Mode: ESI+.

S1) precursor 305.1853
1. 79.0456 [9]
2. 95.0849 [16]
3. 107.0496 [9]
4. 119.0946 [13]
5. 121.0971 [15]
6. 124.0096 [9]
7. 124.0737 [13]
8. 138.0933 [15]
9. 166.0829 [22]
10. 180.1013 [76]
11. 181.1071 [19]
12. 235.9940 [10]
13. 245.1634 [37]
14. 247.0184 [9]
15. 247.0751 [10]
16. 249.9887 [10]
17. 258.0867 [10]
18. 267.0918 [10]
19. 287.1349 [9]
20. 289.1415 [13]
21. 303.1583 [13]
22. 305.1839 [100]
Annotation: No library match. Formula: undetermined. Precursor loses C2H4O2 to 245.1634. Low-mass fragments fit 121.0971 C4H13N2O2+, 107.0496 C7H7O+, 95.0849 C7H11+. tR 3.1 min.

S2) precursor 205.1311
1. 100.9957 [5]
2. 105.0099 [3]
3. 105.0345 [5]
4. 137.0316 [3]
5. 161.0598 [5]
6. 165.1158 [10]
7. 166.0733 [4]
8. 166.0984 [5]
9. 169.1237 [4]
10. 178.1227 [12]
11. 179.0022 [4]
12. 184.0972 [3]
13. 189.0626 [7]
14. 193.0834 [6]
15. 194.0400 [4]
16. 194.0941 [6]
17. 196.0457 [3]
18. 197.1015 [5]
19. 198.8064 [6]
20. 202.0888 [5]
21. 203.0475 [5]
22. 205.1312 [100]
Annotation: The ion is C10H18N2NaO+. This scan alone may not settle the call. tR 3.1 min.

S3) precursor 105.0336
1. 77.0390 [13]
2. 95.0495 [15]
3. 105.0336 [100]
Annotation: The ion is C7H5O+. This scan alone may not settle the call. tR 3.1 min.

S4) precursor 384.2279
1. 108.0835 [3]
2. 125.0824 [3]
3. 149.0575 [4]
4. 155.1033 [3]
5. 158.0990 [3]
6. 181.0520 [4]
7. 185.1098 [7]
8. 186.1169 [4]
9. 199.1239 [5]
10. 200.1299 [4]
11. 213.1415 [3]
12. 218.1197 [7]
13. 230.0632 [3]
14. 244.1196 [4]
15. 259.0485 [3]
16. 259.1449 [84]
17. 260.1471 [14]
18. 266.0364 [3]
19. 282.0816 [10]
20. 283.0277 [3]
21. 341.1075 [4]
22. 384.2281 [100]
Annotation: Best ion formula, uncertain: C22H30N3O3+. Estimated probability 0.55. tR 3.2 min.
Fragment ions: 384.2281 precursor | 259.1449 C15H19N2O2+ | 199.1239 C13H15N2+

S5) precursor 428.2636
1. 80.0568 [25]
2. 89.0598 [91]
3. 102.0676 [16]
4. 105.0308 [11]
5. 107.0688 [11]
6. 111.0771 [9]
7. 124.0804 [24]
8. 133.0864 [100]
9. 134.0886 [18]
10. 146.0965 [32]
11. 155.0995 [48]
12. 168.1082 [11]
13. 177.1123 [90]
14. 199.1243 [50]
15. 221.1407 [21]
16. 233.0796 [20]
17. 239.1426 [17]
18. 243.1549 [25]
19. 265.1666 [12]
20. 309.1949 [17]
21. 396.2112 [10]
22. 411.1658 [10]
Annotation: Best ion formula, uncertain: C22H38NO7+. This scan alone may not settle the call. Estimated probability 0.81. tR 3.2 min.
Fragment ions: 309.1949 C17H27NO4+• | 265.1666 C15H23NO3+• | 221.1407 C13H19NO2+• | 177.1123 C8H17O4+ | 146.0965 C10H12N+ | 133.0864 C6H13O3+ | 89.0598 C4H9O2+

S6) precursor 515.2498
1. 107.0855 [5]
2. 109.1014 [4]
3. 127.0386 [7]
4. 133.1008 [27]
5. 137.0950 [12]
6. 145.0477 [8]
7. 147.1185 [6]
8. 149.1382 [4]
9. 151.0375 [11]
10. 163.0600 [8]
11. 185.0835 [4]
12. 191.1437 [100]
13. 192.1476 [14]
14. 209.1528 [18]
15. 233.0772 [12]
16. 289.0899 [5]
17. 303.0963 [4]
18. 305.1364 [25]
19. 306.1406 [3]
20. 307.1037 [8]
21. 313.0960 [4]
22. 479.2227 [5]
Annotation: The ion is C25H39O11+. This scan alone may not settle the call. Estimated probability 0.91. tR 3.2 min.
Fragment ions: 307.1037 C12H19O9+ | 209.1528 C13H21O2+ | 191.1437 C13H19O+ | 163.0600 C6H11O5+ | 133.1008 C10H13+ | 127.0386 C6H7O3+ | 109.1014 C8H13+ | 107.0855 C8H11+

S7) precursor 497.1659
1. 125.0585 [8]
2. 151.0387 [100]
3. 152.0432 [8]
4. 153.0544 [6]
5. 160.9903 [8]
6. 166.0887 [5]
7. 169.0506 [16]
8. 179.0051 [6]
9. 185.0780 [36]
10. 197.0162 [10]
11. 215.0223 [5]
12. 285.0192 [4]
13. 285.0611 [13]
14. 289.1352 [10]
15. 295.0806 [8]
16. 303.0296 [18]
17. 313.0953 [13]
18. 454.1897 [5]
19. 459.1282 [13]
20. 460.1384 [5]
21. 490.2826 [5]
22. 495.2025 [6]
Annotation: The ion is C23H29O12+. This scan alone may not settle the call. tR 3.2 min.

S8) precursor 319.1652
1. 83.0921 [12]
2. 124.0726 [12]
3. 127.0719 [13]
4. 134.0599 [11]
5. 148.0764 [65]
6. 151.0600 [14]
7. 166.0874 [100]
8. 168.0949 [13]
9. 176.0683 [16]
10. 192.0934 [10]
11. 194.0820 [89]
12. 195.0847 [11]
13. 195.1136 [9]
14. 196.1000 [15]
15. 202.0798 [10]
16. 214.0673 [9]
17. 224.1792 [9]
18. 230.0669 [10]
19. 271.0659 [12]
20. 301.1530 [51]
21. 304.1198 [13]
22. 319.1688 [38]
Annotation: Best ion formula, uncertain: C17H23N2O4+. tR 3.2 min.

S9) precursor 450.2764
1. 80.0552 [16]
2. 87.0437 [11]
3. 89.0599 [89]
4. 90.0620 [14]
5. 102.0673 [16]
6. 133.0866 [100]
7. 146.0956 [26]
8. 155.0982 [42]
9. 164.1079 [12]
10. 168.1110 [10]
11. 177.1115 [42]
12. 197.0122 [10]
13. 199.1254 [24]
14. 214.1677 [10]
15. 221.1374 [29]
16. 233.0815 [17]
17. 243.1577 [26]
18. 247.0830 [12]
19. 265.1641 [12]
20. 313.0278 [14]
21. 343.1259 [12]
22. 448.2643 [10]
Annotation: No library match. Formula: undetermined. Low-mass fragments fit 133.0866 C6H13O3+, 89.0599 C4H9O2+, 87.0437 C4H7O2+. Possible markers: 133.0866 (polyethylene glycol unit), 89.0599 (polyethylene glycol unit). tR 3.2 min.

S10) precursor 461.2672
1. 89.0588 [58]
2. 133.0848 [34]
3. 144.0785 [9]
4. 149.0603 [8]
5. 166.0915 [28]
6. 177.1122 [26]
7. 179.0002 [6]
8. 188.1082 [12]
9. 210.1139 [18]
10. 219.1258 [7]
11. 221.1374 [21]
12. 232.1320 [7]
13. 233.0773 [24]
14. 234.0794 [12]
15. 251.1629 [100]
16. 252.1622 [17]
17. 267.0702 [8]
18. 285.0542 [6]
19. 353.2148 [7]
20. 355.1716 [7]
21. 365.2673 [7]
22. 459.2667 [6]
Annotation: Best ion formula, uncertain: C25H37N2O6+. This scan alone may not settle the call. tR 3.2 min.

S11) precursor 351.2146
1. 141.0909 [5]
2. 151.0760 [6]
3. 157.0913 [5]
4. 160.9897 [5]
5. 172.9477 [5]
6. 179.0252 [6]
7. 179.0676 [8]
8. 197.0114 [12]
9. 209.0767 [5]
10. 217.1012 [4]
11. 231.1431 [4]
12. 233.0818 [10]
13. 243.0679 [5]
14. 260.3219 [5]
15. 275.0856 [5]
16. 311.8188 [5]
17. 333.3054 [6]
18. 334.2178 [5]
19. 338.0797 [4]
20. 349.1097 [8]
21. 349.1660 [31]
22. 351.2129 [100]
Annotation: Best ion formula, uncertain: C18H32NaO5+. The call may need more than this one scan. tR 3.2 min.

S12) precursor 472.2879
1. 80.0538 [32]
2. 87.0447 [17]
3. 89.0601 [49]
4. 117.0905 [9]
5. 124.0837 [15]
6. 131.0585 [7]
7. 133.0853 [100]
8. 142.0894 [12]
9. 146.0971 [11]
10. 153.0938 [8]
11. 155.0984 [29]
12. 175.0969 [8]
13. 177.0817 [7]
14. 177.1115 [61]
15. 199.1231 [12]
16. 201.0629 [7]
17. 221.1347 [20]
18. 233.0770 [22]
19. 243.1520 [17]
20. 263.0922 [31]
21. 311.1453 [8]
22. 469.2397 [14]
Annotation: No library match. Formula: undetermined. Low-mass fragments fit 146.0971 C10H12N+, 89.0601 C4H9O2+, 87.0447 C4H7O2+. Possible markers: 89.0601 (polyethylene glycol unit). tR 3.2 min.

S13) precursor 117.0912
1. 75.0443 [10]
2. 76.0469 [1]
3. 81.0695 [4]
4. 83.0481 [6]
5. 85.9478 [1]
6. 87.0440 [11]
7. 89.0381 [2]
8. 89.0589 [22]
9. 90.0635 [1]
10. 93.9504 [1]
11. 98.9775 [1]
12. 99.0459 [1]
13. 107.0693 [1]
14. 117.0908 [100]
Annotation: Likely formula C6H12O2 ([M+H]+, ion C6H13O2+). This scan alone may not settle the call. Estimated probability 0.77. tR 3.3 min.
Structure candidates for C6H12O2 [M+H]+, most likely first: 34% Butyl acetate, CCCCOC(C)=O | 17% ethyl butanoate, CCCC(=O)OCC | 9% Ethyl isobutyrate, CCOC(=O)C(C)C | 40% not listed
Fragment ions: 117.0908 precursor | 89.0589 C4H9O2+ loss of C2H4 | 87.0440 C4H7O2+ loss of C2H6 | 81.0695 C6H9+ loss of 2 H2O | 75.0443 C3H7O2+ loss of C3H6

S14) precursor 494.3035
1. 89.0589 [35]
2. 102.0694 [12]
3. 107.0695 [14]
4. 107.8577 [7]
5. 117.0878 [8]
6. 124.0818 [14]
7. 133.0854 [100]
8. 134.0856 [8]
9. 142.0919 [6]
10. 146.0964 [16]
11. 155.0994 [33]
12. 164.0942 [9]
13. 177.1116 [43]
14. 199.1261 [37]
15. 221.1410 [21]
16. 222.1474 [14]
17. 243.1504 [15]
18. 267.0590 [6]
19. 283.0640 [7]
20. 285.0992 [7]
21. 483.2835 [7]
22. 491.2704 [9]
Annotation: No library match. Formula: undetermined. Low-mass fragments fit 146.0964 C10H12N+, 107.0695 C4H11O3+. tR 3.3 min.

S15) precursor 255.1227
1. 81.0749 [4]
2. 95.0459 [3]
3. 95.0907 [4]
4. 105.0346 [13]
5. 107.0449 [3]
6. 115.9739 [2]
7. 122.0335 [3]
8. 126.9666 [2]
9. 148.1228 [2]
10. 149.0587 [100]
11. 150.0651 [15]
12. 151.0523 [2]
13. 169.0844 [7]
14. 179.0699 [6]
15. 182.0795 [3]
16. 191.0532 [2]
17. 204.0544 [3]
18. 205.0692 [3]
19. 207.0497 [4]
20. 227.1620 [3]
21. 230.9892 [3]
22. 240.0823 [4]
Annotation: Best ion formula, uncertain: C13H19O5+. This scan alone may not settle the call. tR 3.3 min.

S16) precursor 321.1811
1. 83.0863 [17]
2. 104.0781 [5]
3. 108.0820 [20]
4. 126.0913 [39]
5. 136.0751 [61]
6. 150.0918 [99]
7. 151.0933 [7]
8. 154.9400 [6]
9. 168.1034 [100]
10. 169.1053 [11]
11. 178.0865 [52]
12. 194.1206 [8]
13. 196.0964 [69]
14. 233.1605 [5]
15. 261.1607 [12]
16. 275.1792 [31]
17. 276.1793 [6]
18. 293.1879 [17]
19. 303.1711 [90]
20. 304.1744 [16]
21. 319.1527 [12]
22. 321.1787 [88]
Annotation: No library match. Formula: undetermined. Precursor loses H2O to 303.1711, C2H4O2 to 261.1607. Low-mass fragments fit 150.0918 C9H12NO+, 126.0913 C7H12NO+, 83.0863 C6H11+. tR 3.3 min.

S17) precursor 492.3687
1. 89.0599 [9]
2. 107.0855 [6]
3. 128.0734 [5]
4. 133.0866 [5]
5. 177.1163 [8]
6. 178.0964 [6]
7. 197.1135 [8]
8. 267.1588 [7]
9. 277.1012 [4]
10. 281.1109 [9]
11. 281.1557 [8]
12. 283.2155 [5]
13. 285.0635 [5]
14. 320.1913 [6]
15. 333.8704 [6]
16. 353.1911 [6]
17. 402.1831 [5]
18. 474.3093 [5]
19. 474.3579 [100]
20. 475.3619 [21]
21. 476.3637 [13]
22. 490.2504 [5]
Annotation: Likely formula C29H49NO5 ([M+H]+, ion C29H50NO5+). Estimated probability 0.75. tR 3.3 min.
Fragment ions: 474.3579 C29H48NO4+ loss of H2O | 267.1588 C15H23O4+ | 107.0855 C8H11+

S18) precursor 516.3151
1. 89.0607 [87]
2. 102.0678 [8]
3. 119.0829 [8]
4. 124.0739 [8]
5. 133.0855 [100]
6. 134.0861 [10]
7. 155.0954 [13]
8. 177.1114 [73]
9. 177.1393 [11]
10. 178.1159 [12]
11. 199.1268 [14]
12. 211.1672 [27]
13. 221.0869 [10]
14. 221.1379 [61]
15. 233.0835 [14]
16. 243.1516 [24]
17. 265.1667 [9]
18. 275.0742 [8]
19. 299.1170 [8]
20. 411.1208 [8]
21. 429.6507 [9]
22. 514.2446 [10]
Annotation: Best ion formula, uncertain: C26H46NO9+. This scan alone may not settle the call. Estimated probability 0.86. tR 3.3 min.
Fragment ions: 233.0835 C16H11NO+• | 221.1379 C10H21O5+ | 177.1114 C8H17O4+ | 133.0855 C6H13O3+

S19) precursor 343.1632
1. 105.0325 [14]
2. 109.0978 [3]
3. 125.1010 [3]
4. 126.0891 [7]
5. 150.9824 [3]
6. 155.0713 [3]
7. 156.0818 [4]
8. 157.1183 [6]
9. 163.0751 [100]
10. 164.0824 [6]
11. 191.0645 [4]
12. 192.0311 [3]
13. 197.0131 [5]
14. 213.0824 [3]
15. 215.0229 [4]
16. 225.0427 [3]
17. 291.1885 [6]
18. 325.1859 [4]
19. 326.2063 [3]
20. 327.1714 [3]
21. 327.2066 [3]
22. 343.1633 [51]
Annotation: Best ion formula, uncertain: C17H24N2NaO4+. Estimated probability 0.61. tR 3.3 min.
Fragment ions: 343.1633 precursor | 163.0751 C10H11O2+ | 126.0891 C5H13NNaO+ | 105.0325 C7H5O+

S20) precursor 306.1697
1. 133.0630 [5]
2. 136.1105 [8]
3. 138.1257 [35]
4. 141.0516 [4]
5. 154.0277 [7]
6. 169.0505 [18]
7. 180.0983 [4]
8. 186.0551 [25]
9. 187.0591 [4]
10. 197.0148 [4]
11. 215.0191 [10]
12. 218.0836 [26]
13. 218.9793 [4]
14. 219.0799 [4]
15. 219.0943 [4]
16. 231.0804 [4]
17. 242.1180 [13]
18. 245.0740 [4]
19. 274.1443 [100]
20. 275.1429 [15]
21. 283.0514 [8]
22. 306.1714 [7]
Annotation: Best ion formula, uncertain: C17H24NO4+. This scan alone may not settle the call. Estimated probability 0.78. tR 3.4 min.
Structure candidates for C17H23NO4 [M+H]+, most likely first: 22% COC(=O)C1=C(C)NC(C)=C(C(=O)OC)C1C1CC=CCC1 | 78% not listed
Fragment ions: 306.1714 precursor | 274.1443 C16H20NO3+ loss of CH4O | 242.1180 C15H16NO2+ loss of C2H8O2 | 169.0505 C8H9O4+

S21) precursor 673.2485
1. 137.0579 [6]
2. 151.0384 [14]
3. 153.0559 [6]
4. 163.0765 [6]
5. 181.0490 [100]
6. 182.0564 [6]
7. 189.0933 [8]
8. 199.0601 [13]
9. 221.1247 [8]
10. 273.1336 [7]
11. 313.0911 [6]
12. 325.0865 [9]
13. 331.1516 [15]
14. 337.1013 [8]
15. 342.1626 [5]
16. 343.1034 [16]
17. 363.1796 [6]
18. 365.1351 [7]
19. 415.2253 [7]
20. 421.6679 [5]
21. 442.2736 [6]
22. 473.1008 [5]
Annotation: Likely formula C34H40O14 ([M+H]+, ion C34H41O14+). Class: Tannins. This scan alone may not settle the call. Estimated probability 0.82. tR 3.4 min.
Fragment ions: 415.2253 C28H31O3+ | 363.1796 C20H27O6+ | 343.1034 C15H19O9+ | 325.0865 C22H13O3+ | 313.0911 C14H17O8+ | 273.1336 C13H21O6+ | 199.0601 C9H11O5+ | 181.0490 C9H9O4+ | 151.0384 C8H7O3+

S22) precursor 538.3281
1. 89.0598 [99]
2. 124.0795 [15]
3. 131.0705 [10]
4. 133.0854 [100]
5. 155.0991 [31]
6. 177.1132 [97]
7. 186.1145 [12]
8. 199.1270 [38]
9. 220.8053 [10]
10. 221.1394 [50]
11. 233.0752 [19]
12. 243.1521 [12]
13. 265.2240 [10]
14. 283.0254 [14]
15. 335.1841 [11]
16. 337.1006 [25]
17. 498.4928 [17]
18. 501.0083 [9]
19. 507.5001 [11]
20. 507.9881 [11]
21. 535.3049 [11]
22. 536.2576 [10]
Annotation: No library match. Formula: undetermined. Low-mass fragments fit 131.0705 C6H11O3+, 89.0598 C4H9O2+. Possible markers: 89.0598 (polyethylene glycol unit). tR 3.4 min.

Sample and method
Source: Homo sapiens
Acquired on: maXis
Preparation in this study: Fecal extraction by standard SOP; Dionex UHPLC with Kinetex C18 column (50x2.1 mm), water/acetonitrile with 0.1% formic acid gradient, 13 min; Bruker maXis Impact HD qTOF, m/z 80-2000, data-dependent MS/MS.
Material: feces
Title: Danone fermentation study
Keywords: fecal, fermentation, fermented foods
Repository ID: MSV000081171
